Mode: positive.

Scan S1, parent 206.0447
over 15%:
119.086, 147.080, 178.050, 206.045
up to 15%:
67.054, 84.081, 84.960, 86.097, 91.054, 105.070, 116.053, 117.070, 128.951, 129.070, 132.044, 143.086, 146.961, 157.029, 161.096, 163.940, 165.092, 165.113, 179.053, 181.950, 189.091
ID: [M+H]+ of C10H7NO4, probably xanthurenic acid, O=C(O)c1cc(O)c2cccc(O)c2n1. Eluted at 68 s.

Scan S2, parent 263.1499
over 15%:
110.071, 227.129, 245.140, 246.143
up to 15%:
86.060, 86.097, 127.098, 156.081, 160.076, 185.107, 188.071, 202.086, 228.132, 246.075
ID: Precursor loses H2O to 245.140, 2 H2O to 227.129. Candidate ion formulas, none certain: C13H19N4O2+ (score 0.62, explains 82%). The first would be C13H18N4O2 as [M+H]+. Under C13H19N4O2+: main product ions: 245.140 C13H17N4O+, 227.129 C13H15N4+, 202.086 C12H12NO2+, 185.107 C12H13N2+, 127.098 C5H11N4+, 110.071 C5H8N3+, 86.097 C5H12N+, 86.060 C4H8NO+. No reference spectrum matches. Eluted at 69 s.

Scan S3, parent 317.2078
over 15%:
84.081 [C5H10N+], 86.097 [C5H12N+], 98.096 [C6H12N+], 128.070 [C6H10NO2+], 130.086 [C6H12NO2+], 142.087 [C7H12NO2+], 203.102 [C8H15N2O4+], 317.208 [precursor]
up to 15%:
60.045, 70.065 [C4H8N+], 72.081 [C4H10N+], 82.066 [C5H8N+], 98.016, 116.071 [C5H10NO2+], 147.112 [C6H15N2O2+], 154.086 [C8H12NO2+], 178.943, 186.076 [C8H12NO4+], 188.956, 285.826, 310.889
ID: Ion C15H29N2O5+, likely [M+H]+ of C15H28N2O5; structure open. Likely class: Carboxylic acids and derivatives. Eluted at 69 s.

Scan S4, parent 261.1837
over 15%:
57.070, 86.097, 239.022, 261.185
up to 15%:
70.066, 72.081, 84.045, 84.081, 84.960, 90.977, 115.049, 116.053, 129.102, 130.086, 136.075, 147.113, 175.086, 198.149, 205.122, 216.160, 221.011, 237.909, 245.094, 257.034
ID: Precursor loses C4H8 to 205.122. By mass alone: 86.097 C5H12N+, 84.081 C5H10N+, 72.081 C4H10N+, 70.066 C4H8N+, 57.070 C4H9+. Commonly read as 86.097 (leucine or isoleucine immonium), 84.081 (lysine or pipecolate immonium), though other structures fit. No formula scored well. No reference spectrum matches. Eluted at 70 s.

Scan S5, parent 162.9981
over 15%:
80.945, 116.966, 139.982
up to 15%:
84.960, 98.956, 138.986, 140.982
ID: Reads as inorganic or metal-containing ion. Eluted at 70 s.

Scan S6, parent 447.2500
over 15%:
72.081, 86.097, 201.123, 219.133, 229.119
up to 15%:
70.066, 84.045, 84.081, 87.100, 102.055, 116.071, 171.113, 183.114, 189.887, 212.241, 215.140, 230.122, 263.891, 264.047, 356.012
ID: By mass alone: 102.055 C4H8NO2+, 86.097 C5H12N+, 84.045 C4H6NO+, 72.081 C4H10N+. Commonly read as 86.097 (leucine or isoleucine immonium), though other structures fit. Candidate ion formulas, none certain: C24H35N2O6+ (score 0.09, explains 81%). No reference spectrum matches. Eluted at 70 s.

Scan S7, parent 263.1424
over 15%:
70.066 [C4H8N+], 86.097 [C5H12N+], 227.129, 245.140, 263.139
up to 15%:
84.081, 110.071, 150.058 [C5H12NO2S+], 202.086, 239.023, 246.076, 246.143, 257.034
ID: Likely Leu-met, CSCCC(NC(=O)C(N)CC(C)C)C(=O)O or a close isomer (C11H22N2O3S, [M+H]+). Likely class: Carboxylic acids and derivatives. Eluted at 74 s.

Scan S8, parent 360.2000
over 15%:
86.097 [C5H12N+], 102.091 [C5H12NO+], 123.117 [C9H15+], 129.102, 360.201 [precursor]
up to 15%:
70.066 [C4H8N+], 74.060 [C3H8NO+], 81.070 [C6H9+], 84.081 [C5H10N+], 116.071, 117.885, 131.959, 135.136, 199.180, 225.774, 227.175, 247.131, 263.831, 275.734
ID: Ion C17H30NO7+, likely [M+H]+ of C17H29NO7; structure open. A better scan would help confirm this. Eluted at 75 s.
Possible structures for C17H29NO7 [M+H]+ (probability): CC1(C)CC(OC(=O)CC(CC(=O)O)C(=O)O)CC(C)(C)N1CCO (in silico), p=0.11; none of these, p=0.89

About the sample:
Organism: Mus musculus
Mass spectrometer: Q Exactive
Preparation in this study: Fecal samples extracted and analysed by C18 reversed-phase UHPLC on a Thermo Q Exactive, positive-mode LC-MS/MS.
Method: C18 RP UHPLC, Q Exactive, positive mode
Time: day 2 of sleep disruption
Latitude and longitude as deposited: 42.06 N, 87.67 W
Medium: regular chow diet
Material: feces
Strain: C57BL/6N
Treatment: sleep disruption
Data set: ONR MouseStudy
Repository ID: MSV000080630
